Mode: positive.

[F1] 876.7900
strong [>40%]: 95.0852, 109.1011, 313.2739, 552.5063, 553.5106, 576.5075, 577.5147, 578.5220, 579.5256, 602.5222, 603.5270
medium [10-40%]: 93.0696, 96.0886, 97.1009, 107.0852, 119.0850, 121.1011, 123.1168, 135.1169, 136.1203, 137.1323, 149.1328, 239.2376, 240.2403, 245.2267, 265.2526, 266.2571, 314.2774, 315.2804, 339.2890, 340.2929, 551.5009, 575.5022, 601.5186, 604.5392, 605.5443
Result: Ion formula probably C55H104NO6+. What was isolated is the M+2 isotope of that ion. RT 1682 s.

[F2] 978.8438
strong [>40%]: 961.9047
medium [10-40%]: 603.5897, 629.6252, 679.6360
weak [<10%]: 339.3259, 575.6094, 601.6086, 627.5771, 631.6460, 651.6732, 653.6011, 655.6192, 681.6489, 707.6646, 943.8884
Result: Ion formula probably C63H112NO6+. A better scan would help confirm this. Some main peaks are unassigned, so the spectrum may be mixed. RT 1683 s.

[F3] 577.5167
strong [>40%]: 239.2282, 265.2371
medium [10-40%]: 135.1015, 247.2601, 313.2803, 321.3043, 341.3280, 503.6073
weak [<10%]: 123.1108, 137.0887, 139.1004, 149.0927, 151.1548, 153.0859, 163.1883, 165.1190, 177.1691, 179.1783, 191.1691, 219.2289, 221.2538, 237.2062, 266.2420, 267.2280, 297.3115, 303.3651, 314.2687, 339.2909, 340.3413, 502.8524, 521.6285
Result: The ion is C37H69O4+. A better scan would help confirm this. RT 1684 s.

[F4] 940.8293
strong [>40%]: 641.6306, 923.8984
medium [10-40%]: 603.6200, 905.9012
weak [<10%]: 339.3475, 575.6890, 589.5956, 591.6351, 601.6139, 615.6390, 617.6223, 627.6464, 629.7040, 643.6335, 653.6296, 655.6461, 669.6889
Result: Ion formula probably C60H110NO6+. Some main peaks are unassigned, so the spectrum may be mixed. RT 1688 s.

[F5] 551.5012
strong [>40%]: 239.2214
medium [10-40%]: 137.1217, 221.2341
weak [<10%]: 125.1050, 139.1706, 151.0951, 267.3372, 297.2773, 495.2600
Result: The ion is C35H67O4+. A better scan would help confirm this. RT 1696 s.

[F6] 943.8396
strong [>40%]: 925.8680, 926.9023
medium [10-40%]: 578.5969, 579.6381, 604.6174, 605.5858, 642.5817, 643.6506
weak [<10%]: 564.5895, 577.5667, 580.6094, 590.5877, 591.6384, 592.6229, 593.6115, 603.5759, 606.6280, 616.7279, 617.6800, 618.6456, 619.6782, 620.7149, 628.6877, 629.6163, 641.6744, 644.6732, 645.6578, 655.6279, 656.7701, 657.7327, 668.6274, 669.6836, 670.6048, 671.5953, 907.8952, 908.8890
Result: Ion formula probably C59H111N2O6+. This ion alone may not settle the call. Some main peaks are unassigned, so the spectrum may be mixed. RT 1696 s.

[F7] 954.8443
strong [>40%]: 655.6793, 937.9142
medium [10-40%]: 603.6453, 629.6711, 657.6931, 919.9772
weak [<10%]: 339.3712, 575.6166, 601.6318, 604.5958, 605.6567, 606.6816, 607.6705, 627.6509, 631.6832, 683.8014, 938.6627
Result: Ion formula probably C61H112NO6+. RT 1700 s.

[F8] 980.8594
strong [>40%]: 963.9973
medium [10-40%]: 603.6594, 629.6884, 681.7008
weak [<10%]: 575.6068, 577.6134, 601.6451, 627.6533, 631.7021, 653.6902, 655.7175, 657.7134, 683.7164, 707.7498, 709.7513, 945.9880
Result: Ion formula probably C63H114NO6+. Some main peaks are unassigned, so the spectrum may be mixed. RT 1706 s.

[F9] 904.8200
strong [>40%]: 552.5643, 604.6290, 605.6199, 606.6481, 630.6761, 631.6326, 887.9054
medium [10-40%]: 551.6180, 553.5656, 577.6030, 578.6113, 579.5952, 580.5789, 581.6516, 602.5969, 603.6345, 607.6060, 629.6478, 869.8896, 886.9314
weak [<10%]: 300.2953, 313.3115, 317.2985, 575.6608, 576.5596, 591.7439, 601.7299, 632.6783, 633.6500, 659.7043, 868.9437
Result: Ion formula probably C57H108NO6+. What was isolated is the M+2 isotope of that ion. RT 1710 s.

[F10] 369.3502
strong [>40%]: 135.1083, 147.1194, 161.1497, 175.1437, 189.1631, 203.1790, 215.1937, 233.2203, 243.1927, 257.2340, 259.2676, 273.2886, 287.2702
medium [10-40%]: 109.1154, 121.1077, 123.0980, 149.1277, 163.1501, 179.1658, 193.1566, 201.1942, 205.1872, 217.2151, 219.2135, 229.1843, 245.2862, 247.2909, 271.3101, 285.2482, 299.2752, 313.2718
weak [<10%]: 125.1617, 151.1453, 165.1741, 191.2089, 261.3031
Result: The ion is C27H45+. A better scan would help confirm this. Some main peaks are unassigned, so the spectrum may be mixed. RT 1712 s.

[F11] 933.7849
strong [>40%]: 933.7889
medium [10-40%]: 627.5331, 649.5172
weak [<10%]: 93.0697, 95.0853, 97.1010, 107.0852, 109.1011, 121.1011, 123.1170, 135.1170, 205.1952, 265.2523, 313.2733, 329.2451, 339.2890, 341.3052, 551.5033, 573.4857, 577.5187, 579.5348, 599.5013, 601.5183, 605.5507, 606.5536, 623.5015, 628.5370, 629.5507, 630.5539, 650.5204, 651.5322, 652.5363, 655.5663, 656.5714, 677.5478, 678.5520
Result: Ion formula probably C59H106NaO6+. RT 1716 s.
Assigned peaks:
- 933.7889 precursor
- 677.5478 C43H74NaO4+
- 655.5663 C43H75O4+
- 649.5172 C41H70NaO4+
- 629.5507 C41H73O4+
- 605.5507 C39H73O4+
- 579.5348 C37H71O4+
- 577.5187 C37H69O4+
- 551.5033 C35H67O4+
- 341.3052 C21H41O3+
- 339.2890 C21H39O3+
- 329.2451 C20H34NaO2+
- 313.2733 C19H37O3+
- 265.2523 C18H33O+
- 205.1952 C15H25+
- 135.1170 C10H15+
- 123.1170 C9H15+
- 121.1011 C9H13+
- 109.1011 C8H13+
- 97.1010 C7H13+
- 95.0853 C7H11+
- 93.0697 C7H9+

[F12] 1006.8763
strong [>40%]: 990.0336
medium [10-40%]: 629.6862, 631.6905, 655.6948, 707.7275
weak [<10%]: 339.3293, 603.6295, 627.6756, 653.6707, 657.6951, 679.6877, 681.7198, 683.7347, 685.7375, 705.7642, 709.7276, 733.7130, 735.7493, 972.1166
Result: Ion formula probably C65H116NO6+. Some main peaks are unassigned, so the spectrum may be mixed. RT 1718 s.

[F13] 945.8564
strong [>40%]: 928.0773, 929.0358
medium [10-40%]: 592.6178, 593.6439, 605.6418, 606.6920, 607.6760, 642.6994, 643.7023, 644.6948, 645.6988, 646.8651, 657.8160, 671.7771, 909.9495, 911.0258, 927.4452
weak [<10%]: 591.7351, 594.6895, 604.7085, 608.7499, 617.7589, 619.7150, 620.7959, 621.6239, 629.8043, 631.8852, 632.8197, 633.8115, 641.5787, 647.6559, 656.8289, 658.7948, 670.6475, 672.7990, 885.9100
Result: Ion formula probably C59H113N2O6+. This ion alone may not settle the call. RT 1725 s.

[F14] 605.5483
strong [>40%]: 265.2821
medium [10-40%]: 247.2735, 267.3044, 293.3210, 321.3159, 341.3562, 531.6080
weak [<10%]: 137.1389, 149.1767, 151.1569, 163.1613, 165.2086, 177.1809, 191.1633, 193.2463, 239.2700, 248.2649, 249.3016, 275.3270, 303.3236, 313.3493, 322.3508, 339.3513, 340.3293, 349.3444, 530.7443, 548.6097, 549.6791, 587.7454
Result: Ion formula probably C39H73O4+. RT 1725 s.

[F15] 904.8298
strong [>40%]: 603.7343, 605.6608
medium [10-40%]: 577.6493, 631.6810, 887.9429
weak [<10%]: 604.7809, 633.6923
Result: Ion formula probably C57H110NO6+. RT 1727 s.
Assigned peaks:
- 605.6608 C42H85O+

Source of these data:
Sample origin: Homo sapiens
Mass spectrometer: LTQ Orbitrap Velos
Run details: material: hepatocarcinoma cell line cells; extract: chloroform/methanol lipid phase (MPLEx); treatment: Ebola virus infection; time: 48 h; method: lipidomics LC-MS/MS positive mode, LTQ Orbitrap Velos
Study: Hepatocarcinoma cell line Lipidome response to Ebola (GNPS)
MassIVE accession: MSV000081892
